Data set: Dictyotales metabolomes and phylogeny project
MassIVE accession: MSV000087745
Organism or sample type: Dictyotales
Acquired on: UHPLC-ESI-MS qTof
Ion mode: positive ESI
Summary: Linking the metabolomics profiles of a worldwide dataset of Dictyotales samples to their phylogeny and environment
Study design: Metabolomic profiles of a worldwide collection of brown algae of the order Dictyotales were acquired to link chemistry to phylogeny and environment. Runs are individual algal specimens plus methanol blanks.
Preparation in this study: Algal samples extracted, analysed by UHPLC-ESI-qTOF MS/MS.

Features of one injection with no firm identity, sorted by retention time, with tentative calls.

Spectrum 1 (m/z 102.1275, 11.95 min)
strong (>30%): 58.0652 [C3H8N+] 74.0967 [C4H12N+] 102.1278 [precursor]
medium (5-30%): 46.0653 [C2H8N+] 59.0601 72.0804 [C4H10N+]
weak (<5%): 53.0139 55.9345
[M+H]+ of C6H15N, probably Triethylamine, CCN(CC)CC. Class: Organonitrogen compounds. (p = 0.82).
Ranked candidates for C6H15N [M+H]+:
  Triethylamine, CCN(CC)CC 0.82
  something else 0.18

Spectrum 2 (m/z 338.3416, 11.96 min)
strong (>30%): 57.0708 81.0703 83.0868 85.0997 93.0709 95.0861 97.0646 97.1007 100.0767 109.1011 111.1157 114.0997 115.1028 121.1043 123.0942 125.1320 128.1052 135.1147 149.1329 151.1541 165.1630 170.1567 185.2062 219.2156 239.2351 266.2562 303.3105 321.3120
By mass alone: 165.1630 C12H21+, 125.1320 C9H17+, 109.1011 C8H13+, 97.1007 C7H13+, 95.0861 C7H11+, 81.0703 C6H9+.

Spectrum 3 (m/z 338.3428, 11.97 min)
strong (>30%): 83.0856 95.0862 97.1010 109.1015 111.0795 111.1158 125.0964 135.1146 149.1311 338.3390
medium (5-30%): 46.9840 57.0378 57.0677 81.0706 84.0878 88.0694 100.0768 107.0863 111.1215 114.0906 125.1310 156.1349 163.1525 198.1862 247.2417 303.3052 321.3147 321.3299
Formula candidates: C22H44NO+, score 0.54. If right, neutral C22H43NO, [M+H]+. Under C22H44NO+: fragments: 321.3147 C22H41O+, 303.3052 C22H39+, 198.1862 C12H24NO+, 125.0964 C8H13O+, 114.0906 C6H12NO+, 111.0795 C7H11O+, 109.1015 C8H13+, 107.0863 C8H11+, 97.1010 C7H13+, 95.0862 C7H11+, 83.0856 C6H11+, 81.0706 C6H9+. Neutral losses: H2O + NH3 to 303.3052.

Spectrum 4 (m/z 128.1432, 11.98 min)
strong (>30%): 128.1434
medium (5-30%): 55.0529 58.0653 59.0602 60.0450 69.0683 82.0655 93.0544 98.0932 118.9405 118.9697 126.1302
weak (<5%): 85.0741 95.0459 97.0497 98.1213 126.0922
Ion C8H18N+, likely [M+H]+ of C8H17N; structure open.

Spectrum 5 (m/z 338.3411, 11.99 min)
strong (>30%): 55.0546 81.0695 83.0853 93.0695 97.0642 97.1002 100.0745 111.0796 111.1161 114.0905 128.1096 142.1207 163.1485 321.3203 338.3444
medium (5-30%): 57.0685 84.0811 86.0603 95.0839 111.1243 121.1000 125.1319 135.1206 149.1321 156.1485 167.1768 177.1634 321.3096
Formula candidates: C22H44NO+, score 0.79. If right, neutral C22H43NO, [M+H]+. Under C22H44NO+: fragment formulas: 177.1634 C13H21+, 163.1485 C12H19+, 149.1321 C11H17+, 125.1319 C9H17+, 114.0905 C6H12NO+, 111.1161 C8H15+, 111.0796 C7H11O+, 97.1002 C7H13+, 97.0642 C6H9O+, 93.0695 C7H9+, 86.0603 C4H8NO+, 84.0811 C5H10N+, 83.0853 C6H11+, 81.0695 C6H9+, 55.0546 C4H7+.

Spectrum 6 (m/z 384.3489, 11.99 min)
strong (>30%): 97.1013 [C7H13+] 338.3427 [C22H44NO+] 338.3634 339.3395
medium (5-30%): 81.0688 83.0862 [C6H11+] 85.1002 [C6H13+] 95.0864 [C7H11+] 97.0660 100.0822 109.1009 [C8H13+] 111.0813 [C7H11O+] 114.0912 [C6H12NO+] 114.0954 119.0935 121.1015 [C9H13+] 123.1146 128.1053 163.1462 167.1377 191.1852 263.1428 268.2630 [C17H34NO+] 303.3032 [C22H39+] 321.3096 321.3206 322.3183 339.7482
Composition C23H46NO3+; not identified further. This scan alone may not settle the call. (p = 0.98)

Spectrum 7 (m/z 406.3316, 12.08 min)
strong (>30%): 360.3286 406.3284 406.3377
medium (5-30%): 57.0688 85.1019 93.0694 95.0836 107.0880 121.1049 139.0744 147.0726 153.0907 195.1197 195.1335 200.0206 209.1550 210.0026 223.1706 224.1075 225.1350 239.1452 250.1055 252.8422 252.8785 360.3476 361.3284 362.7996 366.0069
Tentative composition C25H44NO3+.

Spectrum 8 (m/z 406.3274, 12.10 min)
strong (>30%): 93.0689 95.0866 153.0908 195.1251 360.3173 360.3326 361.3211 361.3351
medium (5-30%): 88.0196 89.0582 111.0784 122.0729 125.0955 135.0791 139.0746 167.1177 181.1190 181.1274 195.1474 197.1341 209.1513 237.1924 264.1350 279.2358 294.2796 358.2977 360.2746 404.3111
Composition C23H45NNaO3+; not identified further. This ion alone may not settle the call.
